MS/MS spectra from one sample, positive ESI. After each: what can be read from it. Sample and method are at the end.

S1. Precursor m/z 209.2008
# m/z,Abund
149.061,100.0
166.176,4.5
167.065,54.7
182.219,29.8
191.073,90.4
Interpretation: Likely siloxane background ion. A better scan would help confirm this. Estimated probability 0.81. RT 1878 s.

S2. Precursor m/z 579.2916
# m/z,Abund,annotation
95.085,26.2,C7H11+
97.101,7.3,C7H13+
109.101,16.2,C8H13+
111.117,4.3,C8H15+
116.925,3.7,
123.116,10.5,C9H15+
125.133,3.3,
128.954,5.6,
133.085,3.9,
133.097,3.4,
135.115,5.3,
137.132,5.4,C10H17+
220.933,3.3,
229.902,3.0,
239.239,8.2,
301.140,100.0,C16H22NaO4+
339.045,3.4,
367.897,3.5,
469.322,3.8,
579.288,9.3,C32H44NaO8+ (precursor)
Interpretation: Tentative composition C32H44NaO8+. Estimated probability 0.59. RT 1878 s.

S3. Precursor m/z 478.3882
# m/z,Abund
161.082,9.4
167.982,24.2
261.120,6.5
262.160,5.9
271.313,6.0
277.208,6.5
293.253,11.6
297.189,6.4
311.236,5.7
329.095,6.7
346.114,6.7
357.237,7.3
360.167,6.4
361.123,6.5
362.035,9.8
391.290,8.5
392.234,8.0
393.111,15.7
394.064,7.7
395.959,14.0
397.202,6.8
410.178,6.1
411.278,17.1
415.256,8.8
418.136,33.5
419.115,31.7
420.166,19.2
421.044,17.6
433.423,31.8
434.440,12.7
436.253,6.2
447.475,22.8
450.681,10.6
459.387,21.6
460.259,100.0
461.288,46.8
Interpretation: Tentative composition C29H52NO4+. A better scan would help confirm this. Some main peaks are unassigned, so the spectrum may be mixed. RT 1880 s.

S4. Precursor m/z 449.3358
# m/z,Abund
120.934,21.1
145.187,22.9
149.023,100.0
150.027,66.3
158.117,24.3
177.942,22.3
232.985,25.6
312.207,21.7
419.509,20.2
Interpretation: Tentative composition C26H45N2O4+. RT 1881 s.

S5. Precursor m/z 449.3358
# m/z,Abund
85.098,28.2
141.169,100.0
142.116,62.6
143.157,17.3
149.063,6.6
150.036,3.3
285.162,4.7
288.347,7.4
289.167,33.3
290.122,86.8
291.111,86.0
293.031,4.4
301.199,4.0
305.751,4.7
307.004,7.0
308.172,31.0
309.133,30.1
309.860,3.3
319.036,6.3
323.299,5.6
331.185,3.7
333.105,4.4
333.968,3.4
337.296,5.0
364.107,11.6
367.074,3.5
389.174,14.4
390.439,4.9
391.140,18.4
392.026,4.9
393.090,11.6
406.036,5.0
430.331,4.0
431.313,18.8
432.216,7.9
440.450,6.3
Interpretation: Tentative composition C26H45N2O4+. A better scan would help confirm this. Some main peaks are unassigned, so the spectrum may be mixed. RT 1882 s.

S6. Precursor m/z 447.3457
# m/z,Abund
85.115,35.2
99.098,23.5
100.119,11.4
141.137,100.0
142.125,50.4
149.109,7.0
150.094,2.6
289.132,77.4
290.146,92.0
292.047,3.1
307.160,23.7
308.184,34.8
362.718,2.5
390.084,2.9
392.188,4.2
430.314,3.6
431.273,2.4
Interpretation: Tentative composition C28H47O4+. A better scan would help confirm this. Some main peaks are unassigned, so the spectrum may be mixed. RT 1886 s.

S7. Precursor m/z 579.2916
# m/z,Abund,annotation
95.085,22.8,C7H11+
97.101,8.1,C7H13+
101.119,2.7,
109.101,13.0,C8H13+
111.117,4.1,C8H15+
123.117,9.1,C9H15+
128.953,4.2,
135.117,5.6,C10H15+
137.132,4.1,C10H17+
139.061,3.1,
141.995,2.8,
142.944,3.3,
195.174,2.6,
209.198,5.3,
224.942,3.3,
239.236,5.4,C16H31O+
271.235,3.6,
301.141,100.0,C16H22NaO4+
301.205,3.9,
353.157,3.1,
406.482,3.1,
421.293,2.7,
469.325,4.8,
471.897,2.8,
487.535,2.9,
559.745,2.9,
575.656,3.3,
Interpretation: Tentative composition C32H44NaO8+. Estimated probability 0.59. RT 1891 s.

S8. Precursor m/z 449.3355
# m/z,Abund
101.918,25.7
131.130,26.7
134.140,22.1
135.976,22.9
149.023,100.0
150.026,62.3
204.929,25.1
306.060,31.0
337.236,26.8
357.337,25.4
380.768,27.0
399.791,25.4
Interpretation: Tentative composition C26H45N2O4+. A better scan would help confirm this. RT 1894 s.

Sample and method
Sample origin: Homo sapiens
Material: plasma
Extract: modified Folch chloroform/methanol
Method: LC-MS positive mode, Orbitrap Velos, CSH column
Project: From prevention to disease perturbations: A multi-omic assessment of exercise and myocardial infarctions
